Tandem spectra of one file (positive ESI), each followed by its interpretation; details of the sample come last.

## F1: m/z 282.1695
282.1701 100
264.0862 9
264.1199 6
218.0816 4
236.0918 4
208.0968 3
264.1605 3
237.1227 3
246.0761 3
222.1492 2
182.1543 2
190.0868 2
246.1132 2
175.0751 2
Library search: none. Formula: undetermined. RT = 158 s

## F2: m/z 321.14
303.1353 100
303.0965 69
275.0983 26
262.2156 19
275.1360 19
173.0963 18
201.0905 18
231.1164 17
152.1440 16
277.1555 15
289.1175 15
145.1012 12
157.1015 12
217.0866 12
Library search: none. Formula: undetermined. Low-mass fragments fit 152.1440 C10H18N+. RT = 159 s

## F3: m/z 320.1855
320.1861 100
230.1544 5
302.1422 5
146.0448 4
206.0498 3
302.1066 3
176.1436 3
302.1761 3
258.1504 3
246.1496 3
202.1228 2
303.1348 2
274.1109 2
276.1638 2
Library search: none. Formula: undetermined. Low-mass fragments fit 146.0448 C5H8NO4+. RT = 155 s

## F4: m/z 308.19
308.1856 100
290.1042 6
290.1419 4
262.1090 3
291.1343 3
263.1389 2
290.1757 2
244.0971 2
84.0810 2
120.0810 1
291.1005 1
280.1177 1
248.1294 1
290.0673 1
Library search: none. Formula: undetermined. Low-mass fragments fit 120.0810 C8H10N+, 84.0810 C5H10N+. RT = 151 s

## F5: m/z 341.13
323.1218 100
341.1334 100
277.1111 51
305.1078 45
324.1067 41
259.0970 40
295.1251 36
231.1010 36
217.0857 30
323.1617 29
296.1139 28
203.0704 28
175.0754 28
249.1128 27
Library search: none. Formula: undetermined. RT = 151 s

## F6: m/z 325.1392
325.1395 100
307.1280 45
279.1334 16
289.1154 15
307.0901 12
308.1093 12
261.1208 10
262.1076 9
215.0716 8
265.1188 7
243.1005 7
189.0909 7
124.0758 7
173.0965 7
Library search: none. Formula: undetermined. Low-mass fragments fit 124.0758 C7H10NO+. RT = 143 s

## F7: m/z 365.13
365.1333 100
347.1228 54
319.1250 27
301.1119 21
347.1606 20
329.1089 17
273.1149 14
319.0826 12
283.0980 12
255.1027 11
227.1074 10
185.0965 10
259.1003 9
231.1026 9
Likely metal adduct ion. RT = 147 s

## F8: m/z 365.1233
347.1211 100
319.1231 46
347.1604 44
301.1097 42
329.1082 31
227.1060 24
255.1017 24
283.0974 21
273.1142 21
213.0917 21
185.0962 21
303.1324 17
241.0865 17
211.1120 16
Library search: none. Formula: undetermined. RT = 161 s

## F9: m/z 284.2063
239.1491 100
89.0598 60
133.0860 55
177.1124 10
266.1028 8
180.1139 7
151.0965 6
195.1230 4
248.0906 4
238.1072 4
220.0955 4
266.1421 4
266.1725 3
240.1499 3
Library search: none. Formula: undetermined. Low-mass fragments fit 151.0965 C6H15O4+. RT = 143 s

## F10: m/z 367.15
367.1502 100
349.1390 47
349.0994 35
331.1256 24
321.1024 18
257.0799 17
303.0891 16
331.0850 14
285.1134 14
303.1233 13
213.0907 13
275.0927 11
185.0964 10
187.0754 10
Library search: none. Formula: undetermined. RT = 146 s

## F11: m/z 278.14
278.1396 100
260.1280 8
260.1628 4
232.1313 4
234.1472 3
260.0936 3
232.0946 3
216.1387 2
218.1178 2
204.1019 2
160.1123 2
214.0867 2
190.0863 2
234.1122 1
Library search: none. Formula: undetermined. Low-mass fragments fit 160.1123 C11H14N+. RT = 146 s

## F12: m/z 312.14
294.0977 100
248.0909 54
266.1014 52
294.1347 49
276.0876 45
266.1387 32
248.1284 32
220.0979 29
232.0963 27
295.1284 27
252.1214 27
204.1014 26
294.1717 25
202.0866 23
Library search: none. Formula: undetermined. RT = 160 s

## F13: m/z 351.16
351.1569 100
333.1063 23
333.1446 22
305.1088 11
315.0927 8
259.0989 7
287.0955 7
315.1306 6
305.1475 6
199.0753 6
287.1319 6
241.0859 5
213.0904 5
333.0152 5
Reads as calcium adduct ion (CaC16H27N2O4+). RT = 144 s

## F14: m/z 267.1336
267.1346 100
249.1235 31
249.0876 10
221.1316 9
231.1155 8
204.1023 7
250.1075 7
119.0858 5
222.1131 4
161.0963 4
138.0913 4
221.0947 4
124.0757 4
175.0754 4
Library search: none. Formula: undetermined. Low-mass fragments fit 138.0913 C8H12NO+, 124.0757 C7H10NO+, 119.0858 C9H11+. RT = 143 s

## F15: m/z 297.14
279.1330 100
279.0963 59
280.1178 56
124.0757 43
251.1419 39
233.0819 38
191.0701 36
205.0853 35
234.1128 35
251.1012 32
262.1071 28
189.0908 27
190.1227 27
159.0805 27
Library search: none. Formula: undetermined. RT = 160 s

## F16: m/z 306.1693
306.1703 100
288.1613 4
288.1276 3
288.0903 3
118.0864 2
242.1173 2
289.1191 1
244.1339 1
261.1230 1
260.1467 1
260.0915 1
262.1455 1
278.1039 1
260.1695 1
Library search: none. Formula: undetermined. Low-mass fragments fit 118.0864 C5H12NO2+. RT = 144 s

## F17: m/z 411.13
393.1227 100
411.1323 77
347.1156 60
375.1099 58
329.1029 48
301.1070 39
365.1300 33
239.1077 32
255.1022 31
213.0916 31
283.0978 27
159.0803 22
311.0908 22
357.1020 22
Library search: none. Formula: undetermined. RT = 161 s

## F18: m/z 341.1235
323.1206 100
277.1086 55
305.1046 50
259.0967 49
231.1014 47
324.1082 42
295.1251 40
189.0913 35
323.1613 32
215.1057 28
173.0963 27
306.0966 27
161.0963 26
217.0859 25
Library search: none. Formula: undetermined. RT = 160 s

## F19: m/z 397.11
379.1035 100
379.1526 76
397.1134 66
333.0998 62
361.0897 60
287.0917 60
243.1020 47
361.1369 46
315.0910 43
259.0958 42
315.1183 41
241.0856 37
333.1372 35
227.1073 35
Reads as calcium adduct ion (CaC16H25N2O5S+). RT = 159 s

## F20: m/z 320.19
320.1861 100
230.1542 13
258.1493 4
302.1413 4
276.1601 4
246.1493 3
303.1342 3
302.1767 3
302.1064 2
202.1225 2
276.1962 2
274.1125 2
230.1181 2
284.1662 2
Reads as calcium adduct ion (CaC17H30NO2+). RT = 161 s

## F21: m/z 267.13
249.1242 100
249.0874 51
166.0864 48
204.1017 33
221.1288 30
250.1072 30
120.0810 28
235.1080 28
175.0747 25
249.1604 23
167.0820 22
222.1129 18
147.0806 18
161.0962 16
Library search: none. Formula: undetermined. RT = 152 s

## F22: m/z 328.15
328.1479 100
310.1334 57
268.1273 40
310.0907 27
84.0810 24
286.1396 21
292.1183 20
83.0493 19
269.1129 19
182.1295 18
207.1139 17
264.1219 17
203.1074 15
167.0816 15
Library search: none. Formula: undetermined. Low-mass fragments fit 167.0816 C8H11N2O2+, 84.0810 C5H10N+, 83.0493 C5H7O+. RT = 148 s

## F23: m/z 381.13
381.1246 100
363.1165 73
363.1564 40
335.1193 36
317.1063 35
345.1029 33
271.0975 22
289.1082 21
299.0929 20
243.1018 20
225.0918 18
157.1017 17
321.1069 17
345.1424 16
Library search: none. Formula: undetermined. RT = 142 s

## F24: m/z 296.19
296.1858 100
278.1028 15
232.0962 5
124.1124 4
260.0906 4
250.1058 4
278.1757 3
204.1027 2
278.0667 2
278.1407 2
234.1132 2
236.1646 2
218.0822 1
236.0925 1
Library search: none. Formula: undetermined. Low-mass fragments fit 124.1124 C8H14N+. RT = 145 s

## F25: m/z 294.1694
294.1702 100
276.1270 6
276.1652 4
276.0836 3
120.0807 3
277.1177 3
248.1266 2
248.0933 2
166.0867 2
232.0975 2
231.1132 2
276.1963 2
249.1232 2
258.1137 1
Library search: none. Formula: undetermined. Low-mass fragments fit 166.0867 C9H12NO2+, 120.0807 C8H10N+. RT = 147 s

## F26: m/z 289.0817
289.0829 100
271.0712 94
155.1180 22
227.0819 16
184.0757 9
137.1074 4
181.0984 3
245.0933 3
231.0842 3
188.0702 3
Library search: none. Formula: undetermined. RT = 150 s

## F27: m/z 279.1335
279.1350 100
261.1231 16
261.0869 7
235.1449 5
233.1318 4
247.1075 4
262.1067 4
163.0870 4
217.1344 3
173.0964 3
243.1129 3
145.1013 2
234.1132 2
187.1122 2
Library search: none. Formula: undetermined. RT = 145 s

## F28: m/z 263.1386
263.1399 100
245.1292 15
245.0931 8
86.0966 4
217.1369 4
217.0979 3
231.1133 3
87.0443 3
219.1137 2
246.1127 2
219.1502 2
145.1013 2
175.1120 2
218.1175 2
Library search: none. Formula: undetermined. Low-mass fragments fit 87.0443 C4H7O2+, 86.0966 C5H12N+. RT = 149 s

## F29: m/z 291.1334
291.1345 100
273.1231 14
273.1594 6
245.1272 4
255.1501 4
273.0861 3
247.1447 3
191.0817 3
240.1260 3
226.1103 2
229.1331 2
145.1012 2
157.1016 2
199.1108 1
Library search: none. Formula: undetermined. RT = 145 s

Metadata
Source given for the study: environmental samples
Acquired on: Q Exactive
Preparation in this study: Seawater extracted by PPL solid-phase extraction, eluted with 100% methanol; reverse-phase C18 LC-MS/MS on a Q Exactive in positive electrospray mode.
This injection: extract: PPL solid-phase extraction, methanol elution; method: C18 reverse phase, positive ESI, Q Exactive; material: seawater dissolved organic matter
Title: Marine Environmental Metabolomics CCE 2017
